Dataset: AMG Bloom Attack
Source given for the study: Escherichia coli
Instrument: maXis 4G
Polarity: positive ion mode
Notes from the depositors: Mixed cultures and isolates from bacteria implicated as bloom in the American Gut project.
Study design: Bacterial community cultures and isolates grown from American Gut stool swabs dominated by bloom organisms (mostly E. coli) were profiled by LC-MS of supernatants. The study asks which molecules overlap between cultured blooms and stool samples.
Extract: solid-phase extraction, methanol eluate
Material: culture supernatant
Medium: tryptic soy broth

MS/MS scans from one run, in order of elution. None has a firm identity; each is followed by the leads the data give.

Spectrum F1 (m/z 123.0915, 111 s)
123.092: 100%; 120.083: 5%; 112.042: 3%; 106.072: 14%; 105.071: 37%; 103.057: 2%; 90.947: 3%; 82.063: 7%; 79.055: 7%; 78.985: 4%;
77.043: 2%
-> The ion is C7H11N2+. A better scan would help confirm this.

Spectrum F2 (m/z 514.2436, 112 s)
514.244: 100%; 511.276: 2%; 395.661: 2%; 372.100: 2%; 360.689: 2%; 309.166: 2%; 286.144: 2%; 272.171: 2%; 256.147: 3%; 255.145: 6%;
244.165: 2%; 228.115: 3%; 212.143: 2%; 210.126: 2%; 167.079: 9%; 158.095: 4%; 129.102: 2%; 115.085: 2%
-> Best ion formula, uncertain: C21H36N7O6S+. A better scan would help confirm this. Estimated probability 0.70.
Fragment ions: 115.085 = C5H11N2O+ | 129.102 = C6H13N2O+ | 158.095 = C11H12N+ | 212.143 = C15H18N+ | 228.115 = C10H18N3OS+ | 244.165 = C11H22N3O3+ | 255.145 = C11H19N4O3+ | 272.171 = C11H22N5O3+ | 372.100 = C13H18N5O6S+ | 514.244 = C21H36N7O6S+ precursor

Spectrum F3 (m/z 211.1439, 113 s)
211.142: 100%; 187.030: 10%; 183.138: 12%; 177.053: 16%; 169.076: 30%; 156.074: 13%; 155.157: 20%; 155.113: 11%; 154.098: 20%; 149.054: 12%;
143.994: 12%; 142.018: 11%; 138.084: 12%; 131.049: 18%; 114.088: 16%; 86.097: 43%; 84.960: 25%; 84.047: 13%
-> Best ion formula, uncertain: C11H19N2O2+.
